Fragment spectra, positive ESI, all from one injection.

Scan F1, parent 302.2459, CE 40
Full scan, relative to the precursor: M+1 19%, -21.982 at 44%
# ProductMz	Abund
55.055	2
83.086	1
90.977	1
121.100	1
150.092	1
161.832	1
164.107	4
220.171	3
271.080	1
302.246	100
Composition C18H33NNaO+; not identified further. This ion alone may not settle the call. It comes off at 10.7 min.

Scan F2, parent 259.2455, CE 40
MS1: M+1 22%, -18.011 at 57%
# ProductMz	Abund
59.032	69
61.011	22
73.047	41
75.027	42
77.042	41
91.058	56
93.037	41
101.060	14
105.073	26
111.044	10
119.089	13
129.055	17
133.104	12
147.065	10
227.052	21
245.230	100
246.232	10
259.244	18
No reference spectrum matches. No formula scored well. It comes off at 10.7 min.

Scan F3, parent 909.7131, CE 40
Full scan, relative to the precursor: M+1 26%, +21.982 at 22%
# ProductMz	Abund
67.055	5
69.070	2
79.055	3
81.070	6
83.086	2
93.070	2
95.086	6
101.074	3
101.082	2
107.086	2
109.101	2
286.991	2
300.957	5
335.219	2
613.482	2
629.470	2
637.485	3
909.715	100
Tentative composition C55H98NaO8+. It comes off at 10.7 min.
Annotated peaks: 909.715 = C55H98NaO8+ precursor; 109.101 = C8H13+; 107.086 = C8H11+; 95.086 = C7H11+; 93.070 = C7H9+; 83.086 = C6H11+; 81.070 = C6H9+; 79.055 = C6H7+; 69.070 = C5H9+; 67.055 = C5H7+

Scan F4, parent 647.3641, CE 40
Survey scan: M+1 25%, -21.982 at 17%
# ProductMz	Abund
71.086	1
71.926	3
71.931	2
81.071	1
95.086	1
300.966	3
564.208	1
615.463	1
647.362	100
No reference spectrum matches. No formula scored well. By mass alone: 95.086 C7H11+, 81.071 C6H9+, 71.086 C5H11+. It comes off at 10.7 min.

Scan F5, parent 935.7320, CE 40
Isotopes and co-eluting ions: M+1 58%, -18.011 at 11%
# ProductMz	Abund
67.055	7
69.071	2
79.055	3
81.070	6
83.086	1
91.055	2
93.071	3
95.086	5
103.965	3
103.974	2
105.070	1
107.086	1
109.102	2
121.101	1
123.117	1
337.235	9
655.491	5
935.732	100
Tentative composition C57H100NaO8+. This spectrum alone may not be enough to confirm it. It comes off at 10.7 min.
Annotated peaks: 935.732 = C57H100NaO8+ precursor; 655.491 = C39H68NaO6+; 337.235 = C18H34NaO4+; 123.117 = C9H15+; 121.101 = C9H13+; 109.102 = C8H13+; 107.086 = C8H11+; 105.070 = C8H9+; 95.086 = C7H11+; 93.071 = C7H9+; 91.055 = C7H7+; 83.086 = C6H11+; 81.070 = C6H9+; 79.055 = C6H7+; 69.071 = C5H9+; 67.055 = C5H7+

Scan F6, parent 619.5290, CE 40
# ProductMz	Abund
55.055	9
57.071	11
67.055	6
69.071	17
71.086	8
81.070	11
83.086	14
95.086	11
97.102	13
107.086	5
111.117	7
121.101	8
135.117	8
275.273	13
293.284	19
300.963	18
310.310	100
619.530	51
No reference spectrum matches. No formula scored well. By mass alone: 135.117 C10H15+, 121.101 C9H13+, 111.117 C8H15+, 107.086 C8H11+, 97.102 C7H13+, 95.086 C7H11+, 83.086 C6H11+, 81.070 C6H9+, 71.086 C5H11+, 69.071 C5H9+, 67.055 C5H7+, 57.071 C4H9+, 55.055 C4H7+. The spectrum may be mixed. It comes off at 10.7 min.

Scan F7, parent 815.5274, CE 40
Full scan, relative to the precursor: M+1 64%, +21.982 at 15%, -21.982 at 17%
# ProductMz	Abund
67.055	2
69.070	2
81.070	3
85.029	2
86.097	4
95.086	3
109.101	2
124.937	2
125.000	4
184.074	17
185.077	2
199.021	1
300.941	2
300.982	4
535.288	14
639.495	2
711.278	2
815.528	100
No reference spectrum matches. No formula scored well. By mass alone: 109.101 C8H13+, 95.086 C7H11+, 86.097 C5H12N+, 85.029 C4H5O2+, 81.070 C6H9+, 69.070 C5H9+, 67.055 C5H7+. It comes off at 10.8 min.

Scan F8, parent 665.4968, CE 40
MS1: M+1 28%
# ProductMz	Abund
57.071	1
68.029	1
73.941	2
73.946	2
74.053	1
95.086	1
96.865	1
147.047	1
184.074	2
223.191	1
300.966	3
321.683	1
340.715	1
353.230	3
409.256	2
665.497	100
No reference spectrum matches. No formula scored well. By mass alone: 95.086 C7H11+, 57.071 C4H9+. It comes off at 10.8 min.

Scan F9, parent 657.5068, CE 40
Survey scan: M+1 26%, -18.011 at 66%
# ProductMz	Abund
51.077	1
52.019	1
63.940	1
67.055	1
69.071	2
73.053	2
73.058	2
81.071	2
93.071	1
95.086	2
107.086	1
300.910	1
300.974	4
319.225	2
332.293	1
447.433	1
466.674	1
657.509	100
Composition C39H70NaO6+; not identified further. This scan alone may not settle the call. It comes off at 10.8 min.

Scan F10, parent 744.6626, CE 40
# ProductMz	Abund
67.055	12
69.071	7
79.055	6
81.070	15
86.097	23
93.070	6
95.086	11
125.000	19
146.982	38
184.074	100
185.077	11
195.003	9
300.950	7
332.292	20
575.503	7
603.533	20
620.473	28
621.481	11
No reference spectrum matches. No formula scored well. By mass alone: 95.086 C7H11+, 93.070 C7H9+, 86.097 C5H12N+, 81.070 C6H9+, 79.055 C6H7+, 69.071 C5H9+, 67.055 C5H7+. The spectrum may be mixed. It comes off at 10.8 min.

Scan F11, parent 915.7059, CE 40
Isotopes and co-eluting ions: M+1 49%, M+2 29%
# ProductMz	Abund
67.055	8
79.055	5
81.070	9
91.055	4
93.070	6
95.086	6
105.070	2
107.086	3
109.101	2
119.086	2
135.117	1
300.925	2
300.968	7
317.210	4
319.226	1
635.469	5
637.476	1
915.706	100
C57H96NaO7+; most likely C57H96O7 as [M+Na]+. No structure assigned. It comes off at 10.8 min.
Annotated peaks: 915.706 = C57H96NaO7+ precursor; 317.210 = C18H30NaO3+; 135.117 = C10H15+; 119.086 = C9H11+; 109.101 = C8H13+; 107.086 = C8H11+; 105.070 = C8H9+; 95.086 = C7H11+; 93.070 = C7H9+; 91.055 = C7H7+; 81.070 = C6H9+; 79.055 = C6H7+; 67.055 = C5H7+

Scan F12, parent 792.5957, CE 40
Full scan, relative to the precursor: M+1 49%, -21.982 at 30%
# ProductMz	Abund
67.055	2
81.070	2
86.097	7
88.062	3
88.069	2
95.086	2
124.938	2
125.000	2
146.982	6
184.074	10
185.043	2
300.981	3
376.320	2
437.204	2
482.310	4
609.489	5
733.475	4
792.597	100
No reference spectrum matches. No formula scored well. By mass alone: 95.086 C7H11+, 86.097 C5H12N+, 81.070 C6H9+, 67.055 C5H7+. It comes off at 10.8 min.

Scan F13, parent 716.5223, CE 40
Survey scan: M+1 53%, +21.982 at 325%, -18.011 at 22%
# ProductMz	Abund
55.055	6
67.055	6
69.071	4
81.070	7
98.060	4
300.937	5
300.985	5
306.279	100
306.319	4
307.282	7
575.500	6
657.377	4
C39H75NO8P+; most likely C39H74NO8P as [M+H]+. No structure assigned. Class: Glycerophospholipids. It comes off at 10.8 min.
Annotated peaks: 306.279 = C20H36NO+; 98.060 = C5H8NO+; 81.070 = C6H9+; 69.071 = C5H9+; 67.055 = C5H7+; 55.055 = C4H7+
Ranked candidates for C39H74NO8P [M+H]+: LNAPE 16:0/N-18:2, CCCCCC=CCC=CCCCCCCCC(=O)NCCOP(=O)(O)OCC(O)COC(=O)CCCCCCCCCCCCCCC: 30%; CCCCCC=CCC=CCCCCCCCC(=O)NCCOP(=O)(O)OCC(COCCCCCCCCCCCCCC)OC(C)=O: 8%; CCCCCC=CCC=CCCCCCCCCCCCCCCCC(=O)NCCOP(=O)(O)OCC(O)COC(=O)CCCCCCC: 3%; something else: 59%

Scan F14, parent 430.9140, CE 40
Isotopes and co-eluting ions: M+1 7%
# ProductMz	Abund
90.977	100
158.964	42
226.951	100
Likely inorganic or metal-containing ion. It comes off at 10.8 min.

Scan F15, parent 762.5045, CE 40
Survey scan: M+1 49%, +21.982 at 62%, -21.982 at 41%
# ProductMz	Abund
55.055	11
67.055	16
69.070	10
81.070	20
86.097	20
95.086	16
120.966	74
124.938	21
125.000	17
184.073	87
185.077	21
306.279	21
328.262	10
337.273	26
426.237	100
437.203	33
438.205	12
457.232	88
Composition C41H74NNaO8P+; not identified further. Class: Glycerophospholipids. This scan alone may not settle the call. It comes off at 10.8 min.
Annotated peaks: 337.273 = C19H38NaO3+; 328.262 = C20H35NNaO+; 95.086 = C7H11+; 86.097 = C5H12N+; 81.070 = C6H9+; 69.070 = C5H9+; 67.055 = C5H7+; 55.055 = C4H7+

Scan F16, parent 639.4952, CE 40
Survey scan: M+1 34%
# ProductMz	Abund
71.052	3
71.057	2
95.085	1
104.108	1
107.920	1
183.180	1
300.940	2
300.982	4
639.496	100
Tentative composition C39H68NaO5+. This ion alone may not settle the call. It comes off at 10.8 min.

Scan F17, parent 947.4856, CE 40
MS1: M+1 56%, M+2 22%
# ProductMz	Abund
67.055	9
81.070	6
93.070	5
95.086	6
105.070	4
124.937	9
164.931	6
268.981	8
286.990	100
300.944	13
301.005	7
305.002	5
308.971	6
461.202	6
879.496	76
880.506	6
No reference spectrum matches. No formula scored well. By mass alone: 95.086 C7H11+, 93.070 C7H9+, 81.070 C6H9+, 67.055 C5H7+. It comes off at 10.8 min.

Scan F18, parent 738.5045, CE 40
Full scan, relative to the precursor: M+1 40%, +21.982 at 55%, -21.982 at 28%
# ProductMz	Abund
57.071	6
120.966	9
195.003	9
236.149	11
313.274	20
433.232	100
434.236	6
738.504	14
[M+Na]+ of C39H74NO8P; probably LNAPE 16:0/N-18:2, CCCCCC=CCC=CCCCCCCCC(=O)NCCOP(=O)(O)OCC(O)COC(=O)CCCCCCCCCCCCCCC or a near isomer. Class: Glycerophospholipids. It comes off at 10.8 min.
Annotated peaks: 738.504 = C39H74NNaO8P+ precursor; 433.232 = C19H39NaO7P+; 313.274 = C19H37O3+; 236.149 = C10H22NO5+; 195.003 = C3H9NaO6P+; 57.071 = C4H9+
Ranked candidates for C39H74NO8P [M+Na]+: LNAPE 16:0/N-18:2, CCCCCC=CCC=CCCCCCCCC(=O)NCCOP(=O)(O)OCC(O)COC(=O)CCCCCCCCCCCCCCC: 75%; something else: 25%

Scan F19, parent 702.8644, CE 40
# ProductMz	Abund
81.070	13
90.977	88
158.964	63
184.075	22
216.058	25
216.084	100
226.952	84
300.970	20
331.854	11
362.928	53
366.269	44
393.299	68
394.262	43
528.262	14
Probably not a sample metabolite as such: salt cluster ion, C10O10F15Na6+. This scan alone may not settle the call. The spectrum may be mixed. It comes off at 10.8 min.

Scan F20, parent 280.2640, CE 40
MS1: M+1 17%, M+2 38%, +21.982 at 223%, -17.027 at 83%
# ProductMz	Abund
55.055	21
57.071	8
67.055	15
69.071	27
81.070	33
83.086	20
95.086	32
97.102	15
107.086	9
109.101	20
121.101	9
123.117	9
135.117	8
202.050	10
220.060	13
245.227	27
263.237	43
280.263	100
Composition C18H34NO+; not identified further. Class: Fatty Acyls. It comes off at 10.8 min.
Annotated peaks: 280.263 = C18H34NO+ precursor; 263.237 = C18H31O+; 245.227 = C18H29+; 135.117 = C10H15+; 123.117 = C9H15+; 121.101 = C9H13+; 109.101 = C8H13+; 107.086 = C8H11+; 97.102 = C7H13+; 95.086 = C7H11+; 83.086 = C6H11+; 81.070 = C6H9+; 69.071 = C5H9+; 67.055 = C5H7+; 57.071 = C4H9+; 55.055 = C4H7+

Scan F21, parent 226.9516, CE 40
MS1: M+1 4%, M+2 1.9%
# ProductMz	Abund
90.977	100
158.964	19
Probably not a sample metabolite as such: salt cluster ion, C3HO4F3Na3+. This scan alone may not settle the call. It comes off at 10.8 min.

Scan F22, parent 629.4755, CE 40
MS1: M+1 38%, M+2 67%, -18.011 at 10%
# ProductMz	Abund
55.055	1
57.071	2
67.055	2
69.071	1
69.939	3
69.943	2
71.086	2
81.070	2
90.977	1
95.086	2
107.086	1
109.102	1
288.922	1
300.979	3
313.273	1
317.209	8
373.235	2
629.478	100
Tentative composition C37H66NaO6+. It comes off at 10.8 min.
Annotated peaks: 629.478 = C37H66NaO6+ precursor; 373.235 = C21H34NaO4+; 317.209 = C18H30NaO3+; 109.102 = C8H13+; 107.086 = C8H11+; 95.086 = C7H11+; 81.070 = C6H9+; 71.086 = C5H11+; 69.071 = C5H9+; 67.055 = C5H7+; 57.071 = C4H9+; 55.055 = C4H7+

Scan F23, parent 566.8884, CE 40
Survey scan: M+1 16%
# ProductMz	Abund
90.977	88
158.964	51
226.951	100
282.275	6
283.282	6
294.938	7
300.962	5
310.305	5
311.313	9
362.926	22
Likely inorganic or metal-containing ion. It comes off at 10.8 min.

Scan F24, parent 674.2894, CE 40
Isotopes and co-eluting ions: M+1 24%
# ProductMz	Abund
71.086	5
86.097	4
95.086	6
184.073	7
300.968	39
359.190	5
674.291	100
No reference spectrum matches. Formula candidates: C26H49N3O15P+ 0.19. By mass alone: 95.086 C7H11+, 86.097 C5H12N+, 71.086 C5H11+. It comes off at 10.8 min.

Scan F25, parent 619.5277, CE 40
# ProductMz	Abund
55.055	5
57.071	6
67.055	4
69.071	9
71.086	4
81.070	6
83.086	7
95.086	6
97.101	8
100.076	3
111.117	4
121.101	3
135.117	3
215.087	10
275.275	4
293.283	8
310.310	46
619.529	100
Tentative composition C39H71O5+. This scan alone may not settle the call. The spectrum may be mixed. It comes off at 10.8 min.

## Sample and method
Species: Triticum aestivum
Acquired on: Thermo Q Exactive HF-X Orbitrap
Material: grain
Strain: Zhoumai 22
Extract: 80% methanol
Method: positive polarity, C18
Run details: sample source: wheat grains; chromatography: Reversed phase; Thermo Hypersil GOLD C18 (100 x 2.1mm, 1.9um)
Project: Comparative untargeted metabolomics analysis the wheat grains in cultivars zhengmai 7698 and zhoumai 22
